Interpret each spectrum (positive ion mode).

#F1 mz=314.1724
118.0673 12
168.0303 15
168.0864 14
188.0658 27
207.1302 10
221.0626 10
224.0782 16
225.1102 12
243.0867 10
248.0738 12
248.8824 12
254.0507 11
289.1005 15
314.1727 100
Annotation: The ion is C17H25NNaO3+. This ion alone may not settle the call. Retention 229 s.

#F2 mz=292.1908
120.0796 61 C8H10N+
121.0820 12
127.1118 6 C8H15O+
133.0638 4 C9H9O+
164.9825 5
165.9914 4
166.0851 100 C9H12NO2+
167.0871 21
203.1266 6
215.1445 5
219.0798 5
224.0428 6
226.9710 5
258.0775 5
Annotation: Likely formula C17H25NO3 ([M+H]+, ion C17H26NO3+). A better scan would help confirm this. Retention 229 s.
Ranked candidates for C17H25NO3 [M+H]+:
  Phe-C8:0, CCCCCCCC(=O)NC(Cc1ccccc1)C(=O)O 0.26
  2-[(3-ethyl-2-methylpentanoyl)amino]-3-phenylpropanoic acid, CCC(CC)C(C)C(=O)NC(Cc1ccccc1)C(=O)O 0.04
  2-[(3-ethyl-4-methylpentanoyl)amino]-3-phenylpropanoic acid, CCC(CC(=O)NC(Cc1ccccc1)C(=O)O)C(C)C 0.04
  something else 0.66

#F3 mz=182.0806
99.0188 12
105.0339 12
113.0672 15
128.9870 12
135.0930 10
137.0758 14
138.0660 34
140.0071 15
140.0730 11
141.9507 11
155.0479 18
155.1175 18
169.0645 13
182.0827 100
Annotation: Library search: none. Formula: undetermined. Retention 230 s.

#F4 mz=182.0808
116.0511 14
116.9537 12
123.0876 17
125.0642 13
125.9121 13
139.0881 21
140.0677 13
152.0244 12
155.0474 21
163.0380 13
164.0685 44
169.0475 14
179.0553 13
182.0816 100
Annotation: Tentative composition C9H12NO3+. Some main peaks are unassigned, so the spectrum may be mixed. Retention 232 s.

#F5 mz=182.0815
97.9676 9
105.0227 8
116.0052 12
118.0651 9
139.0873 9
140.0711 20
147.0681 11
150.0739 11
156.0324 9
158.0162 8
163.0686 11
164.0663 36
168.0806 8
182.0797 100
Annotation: Tentative composition C9H12NO3+. Retention 234 s.

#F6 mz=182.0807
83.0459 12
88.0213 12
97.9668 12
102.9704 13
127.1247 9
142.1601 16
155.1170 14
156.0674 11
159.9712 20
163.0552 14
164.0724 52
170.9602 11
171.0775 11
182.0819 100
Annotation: Tentative composition C9H12NO3+. A better scan would help confirm this. Retention 235 s.

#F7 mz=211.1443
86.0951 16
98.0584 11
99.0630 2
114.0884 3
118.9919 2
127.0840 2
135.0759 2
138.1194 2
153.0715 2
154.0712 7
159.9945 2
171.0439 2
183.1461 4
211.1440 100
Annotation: Likely formula C11H18N2O2 ([M+H]+, ion C11H19N2O2+). Retention 236 s.

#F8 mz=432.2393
80.9463 16
85.0244 20
111.0428 18 C6H7O2+
119.0848 100 C9H11+
120.0918 25
135.0806 72 C9H11O+
144.0792 19 C10H10N+
189.0245 16
220.0535 17
229.0090 20
281.1311 33
282.0621 17
415.2111 36 C24H31O6+ loss of NH3
429.4983 17
Annotation: Tentative composition C24H34NO6+. Retention 238 s.

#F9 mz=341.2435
83.0846 13 C6H11+
87.0542 17 C3H7N2O+
88.0384 50 C3H6NO2+
110.0700 13
121.1011 12 C9H13+
133.0591 100 C4H9N2O3+
188.0152 8
191.1749 18 C9H23N2O2+
198.0118 10
209.1774 12
209.1911 11 C14H25O+
211.1032 9
324.2149 17 C18H30NO4+ loss of NH3
339.1948 11
Annotation: Likely formula C18H32N2O4 ([M+H]+, ion C18H33N2O4+). Class: Carboxylic acids and derivatives. Retention 241 s.

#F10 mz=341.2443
88.0386 57 C3H6NO2+
109.1040 20
133.0607 100 C4H9N2O3+
149.0122 13
160.0379 10 C9H6NO2+
170.0637 11
229.1486 16
244.1597 14
261.1937 10 C16H25N2O+ loss of C2H8O3
275.0608 11
278.2054 15
296.2245 20
321.1947 10
324.2211 26
Annotation: Likely formula C18H32N2O4 ([M+H]+, ion C18H33N2O4+). Class: Carboxylic acids and derivatives. Retention 242 s.

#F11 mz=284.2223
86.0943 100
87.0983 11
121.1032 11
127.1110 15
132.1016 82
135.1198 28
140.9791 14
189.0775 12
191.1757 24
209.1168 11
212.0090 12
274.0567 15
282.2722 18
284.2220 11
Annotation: Likely formula C16H29NO3 ([M+H]+, ion C16H30NO3+). Some main peaks are unassigned, so the spectrum may be mixed. Retention 243 s.

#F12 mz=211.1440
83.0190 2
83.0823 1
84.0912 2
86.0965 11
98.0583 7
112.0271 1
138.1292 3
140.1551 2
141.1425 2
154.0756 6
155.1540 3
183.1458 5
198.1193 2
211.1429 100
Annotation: [M+H]+ of C11H18N2O2; a weak lead is Cyclo(proline-leucine), CC(C)CC1NC(=O)C2CCCN2C1=O or something close to it. Retention 244 s.

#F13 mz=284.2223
85.0652 14 C5H9O+
86.0958 100 C5H12N+
95.0860 15 C7H11+
110.0677 18
129.0943 15
132.1015 93 C6H14NO2+
135.1166 16 C10H15+
163.1285 16
169.0886 21
209.1644 14
230.9966 14
238.2176 17 C15H28NO+ loss of CH2O2
238.2402 16
284.2197 16 C16H30NO3+ precursor
Annotation: Likely formula C16H29NO3 ([M+H]+, ion C16H30NO3+). Retention 244 s.

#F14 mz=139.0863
82.0174 3
95.0538 3
96.0653 3
109.0740 8 C6H9N2+ loss of CH2O
121.0756 15 C7H9N2+ loss of H2O
121.1002 4
122.0669 4
122.0826 3
125.9614 3
136.9331 2
139.0856 100 C7H11N2O+ precursor
Annotation: Likely formula C7H10N2O ([M+H]+, ion C7H11N2O+). Retention 245 s.
Ranked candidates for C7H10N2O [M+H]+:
  (5-ethenyl-1-methylimidazol-2-yl)methanol, C=Cc1cnc(CO)n1C 0.20
  1-hydroxy-N,3-dimethylpyridin-2-imine, CN=c1c(C)cccn1O 0.10
  3-(2-methyl-1H-imidazol-5-yl)prop-2-en-1-ol, Cc1ncc(C=CCO)[nH]1 0.08
  2-(5-methylpyrimidin-2-yl)ethanol, Cc1cnc(CCO)nc1 0.04
  something else 0.58

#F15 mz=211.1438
86.0957 9 C5H12N+
98.0637 4
112.0293 6
114.0909 5 C6H12NO+ loss of C5H7NO
120.9753 3
121.0319 3
134.0865 3
138.1255 10 C9H16N+ loss of C2H3NO2
140.1352 2
153.0648 3 C7H9N2O2+ loss of C4H10
154.0718 5
183.1471 14 C10H19N2O+ loss of CO
193.1767 3
211.1444 100 C11H19N2O2+ precursor
Annotation: [M+H]+ of C11H18N2O2; a weak lead is Cyclo(proline-leucine), CC(C)CC1NC(=O)C2CCCN2C1=O or something close to it. Class: Carboxylic acids and derivatives. Retention 247 s.
Ranked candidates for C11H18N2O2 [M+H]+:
  Cyclo(proline-leucine), CC(C)CC1NC(=O)C2CCCN2C1=O 0.57
  CCCCC1NC(=O)C2CCCN2C1=O 0.04
  something else 0.39

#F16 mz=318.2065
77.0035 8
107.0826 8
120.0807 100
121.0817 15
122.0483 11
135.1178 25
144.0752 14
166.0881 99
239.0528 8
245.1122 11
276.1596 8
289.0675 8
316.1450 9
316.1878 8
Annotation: The ion is C19H28NO3+. A better scan would help confirm this. Some main peaks are unassigned, so the spectrum may be mixed. Retention 248 s.

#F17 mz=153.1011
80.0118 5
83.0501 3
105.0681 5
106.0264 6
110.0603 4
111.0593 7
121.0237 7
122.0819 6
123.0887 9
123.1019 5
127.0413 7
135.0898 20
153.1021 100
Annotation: The ion is C8H13N2O+. A better scan would help confirm this. Retention 249 s.

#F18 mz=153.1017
110.0379 8
110.0571 11
121.0748 6 C7H9N2+ loss of CH4O
122.0800 5
122.8884 9
124.0983 5
125.1055 6 C7H13N2+ loss of CO
135.0054 4
135.0894 30 C8H11N2+ loss of H2O
135.9248 5
153.1013 100 C8H13N2O+ precursor
Annotation: Tentative composition C8H13N2O+. Retention 250 s.
Ranked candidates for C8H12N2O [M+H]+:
  5,6,7,8-tetrahydroimidazo[1,2-a]pyridin-8-ylmethanol, OCC1CCCn2ccnc21 0.20
  3-(4,5-dihydro-3H-pyridin-2-ylidene)-1,2-oxazolidine, C1=NC(=C2CCON2)CCC1 0.06
  (2,5-dimethyl-6-methylidene-1H-pyrazin-3-yl)methanol, C=C1NC(C)=C(CO)N=C1C 0.06
  2-[methyl(pyridin-2-yl)amino]ethanol, CN(CCO)c1ccccn1 0.04
  something else 0.64

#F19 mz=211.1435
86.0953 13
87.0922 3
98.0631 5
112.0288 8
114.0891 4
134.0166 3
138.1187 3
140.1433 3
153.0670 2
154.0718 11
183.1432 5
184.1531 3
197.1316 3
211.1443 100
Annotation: [M+H]+ of C11H18N2O2; a weak lead is Cyclo(proline-leucine), CC(C)CC1NC(=O)C2CCCN2C1=O or something close to it. Retention 252 s.

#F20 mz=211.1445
86.0954 18 C5H12N+
110.0702 2
111.1185 2
114.0895 2 C6H12NO+ loss of C5H7NO
121.0276 2
138.1306 2
148.0005 2
151.1480 2
154.0739 6
155.0806 2 C7H11N2O2+ loss of C4H8
180.0757 2
183.1481 9 C10H19N2O+ loss of CO
207.0721 2
211.1440 100 C11H19N2O2+ precursor
Annotation: Likely formula C11H18N2O2 ([M+H]+, ion C11H19N2O2+). Class: Carboxylic acids and derivatives. Retention 254 s.
Ranked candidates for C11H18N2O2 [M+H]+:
  Cyclo(proline-leucine), CC(C)CC1NC(=O)C2CCCN2C1=O 0.34
  CCCCC1NC(=O)C2CCCN2C1=O 0.07
  something else 0.59

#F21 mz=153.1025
91.0554 9 C7H7+ loss of CH6N2O
107.9492 5
110.0612 10 C6H8NO+ loss of C2H5N
111.0419 12
122.0844 7
123.0940 17
135.0911 34 C8H11N2+ loss of H2O
148.0290 9
153.1023 100 C8H13N2O+ precursor
Annotation: Likely formula C8H12N2O ([M+H]+, ion C8H13N2O+). A better scan would help confirm this. Retention 254 s.
Ranked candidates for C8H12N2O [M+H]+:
  2-(3,6-dimethylpyrazin-2-yl)ethanol, Cc1cnc(C)c(CCO)n1 0.30
  2-(5,6-dimethylpyrazin-2-yl)ethanol, Cc1ncc(CCO)nc1C 0.06
  Cc1cnc(CCO)c(C)n1 (in silico) 0.05
  something else 0.59

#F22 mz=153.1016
93.0370 5
110.0614 14
111.0574 6
122.0748 10
123.0906 34 C7H11N2+ loss of CH2O
124.9452 3
133.0759 8
133.9838 8
134.0550 5
135.0903 47 C8H11N2+ loss of H2O
136.0946 6
153.1025 100 C8H13N2O+ precursor
Annotation: Likely formula C8H12N2O ([M+H]+, ion C8H13N2O+). A better scan would help confirm this. Retention 255 s.
Ranked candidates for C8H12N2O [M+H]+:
  2-(3,6-dimethylpyrazin-2-yl)ethanol, Cc1cnc(C)c(CCO)n1 0.30
  2-(5,6-dimethylpyrazin-2-yl)ethanol, Cc1ncc(CCO)nc1C 0.06
  Cc1cnc(CCO)c(C)n1 (in silico) 0.05
  something else 0.59

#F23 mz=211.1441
86.0948 15 C5H12N+
87.0934 2
98.0600 4 C5H8NO+
112.0257 3
114.0919 4 C6H12NO+ loss of C5H7NO
127.0865 3 C6H11N2O+ loss of C5H8O
149.0091 3
151.0824 3
153.0661 3 C7H9N2O2+ loss of C4H10
155.1479 2
167.1529 2 C10H19N2+ loss of CO2
168.1514 2
183.1511 15
211.1445 100 C11H19N2O2+ precursor
Annotation: The ion is C11H19N2O2+. Retention 256 s.
Ranked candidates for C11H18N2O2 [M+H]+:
  Cyclo(proline-leucine), CC(C)CC1NC(=O)C2CCCN2C1=O 0.22
  CCCCC1NC(=O)C2CCCN2C1=O 0.10
  something else 0.68

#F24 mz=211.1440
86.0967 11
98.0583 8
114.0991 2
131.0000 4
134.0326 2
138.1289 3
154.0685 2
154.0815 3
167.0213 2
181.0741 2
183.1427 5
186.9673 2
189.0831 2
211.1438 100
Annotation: Tentative composition C11H19N2O2+. Retention 257 s.

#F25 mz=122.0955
98.0077 4
105.0691 100 C8H9+ loss of NH3
106.0736 22
108.9320 10
111.0524 8
122.0979 15
Annotation: The ion is C8H12N+. Class: Benzene and substituted derivatives. A better scan would help confirm this. Retention 257 s.

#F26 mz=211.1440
86.0947 11 C5H12N+
98.0585 3 C5H8NO+
114.0887 2
127.0565 2
137.0726 2
138.1249 6
140.1433 4 C9H18N+ loss of C2HNO2
154.0709 2
155.1547 2 C9H19N2+ loss of C2O2
166.1237 2
183.1485 3 C10H19N2O+ loss of CO
191.1160 2
194.1154 2 C11H16NO2+ loss of NH3
211.1437 100 C11H19N2O2+ precursor
Annotation: [M+H]+ of C11H18N2O2; a weak lead is Cyclo(proline-leucine), CC(C)CC1NC(=O)C2CCCN2C1=O or something close to it. Class: Carboxylic acids and derivatives. Retention 258 s.
Ranked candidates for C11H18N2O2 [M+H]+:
  Cyclo(proline-leucine), CC(C)CC1NC(=O)C2CCCN2C1=O 0.43
  CCCCC1NC(=O)C2CCCN2C1=O 0.07
  something else 0.50

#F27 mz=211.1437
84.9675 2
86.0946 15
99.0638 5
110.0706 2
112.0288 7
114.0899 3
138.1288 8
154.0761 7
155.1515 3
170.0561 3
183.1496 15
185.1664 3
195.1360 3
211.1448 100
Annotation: Tentative composition C11H19N2O2+. Retention 260 s.

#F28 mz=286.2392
85.0994 11 C6H13+
86.0946 56 C5H12N+
87.0978 5
95.0851 10 C7H11+
110.0717 5
111.0857 6
132.1012 100 C6H14NO2+
153.1269 5 C10H17O+
187.0100 5
190.8739 5
191.1810 6
240.2220 6
243.1330 5
260.9941 5
Annotation: [M+H]+ of C16H31NO3; a weak lead is 2-(decanoylamino)hexanoic acid, CCCCCCCCCC(=O)NC(CCCC)C(=O)O or something close to it. Class: Carboxylic acids and derivatives. Retention 265 s.
Ranked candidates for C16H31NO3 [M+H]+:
  Leu-C10:0, CCCCCCCCCC(=O)NC(CC(C)C)C(=O)O 0.30
  2-(decanoylamino)hexanoic acid, CCCCCCCCCC(=O)NC(CCCC)C(=O)O 0.04
  2-(decanoylamino)-3-methylpentanoic acid, CCCCCCCCCC(=O)NC(C(=O)O)C(C)CC (in silico) 0.03
  something else 0.63

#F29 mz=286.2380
81.0693 6 C6H9+
86.0952 77 C5H12N+
132.1008 100 C6H14NO2+
133.1041 12
155.1430 12 C10H19O+
240.2370 6
250.1726 4
286.2372 4 C16H32NO3+ precursor
Annotation: Likely formula C16H31NO3 ([M+H]+, ion C16H32NO3+). A better scan would help confirm this. Retention 266 s.
Ranked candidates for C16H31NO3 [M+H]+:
  Leu-C10:0, CCCCCCCCCC(=O)NC(CC(C)C)C(=O)O 0.17
  2-(decanoylamino)-3-methylpentanoic acid, CCCCCCCCCC(=O)NC(C(=O)O)C(C)CC (in silico) 0.03
  something else 0.80

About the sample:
Organism or sample type: Escherichia coli
Instrument: maXis 4G
Preparation in this study: Culture supernatants from TSB overnight cultures at 37 C, solid-phase extraction (Oasis HLB, methanol elution); reverse-phase C18 UHPLC, positive-mode qTOF MS/MS (Bruker), 13 min gradient.
Run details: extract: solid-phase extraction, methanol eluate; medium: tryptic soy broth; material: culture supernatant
Dataset: AMG Bloom Attack
Accession: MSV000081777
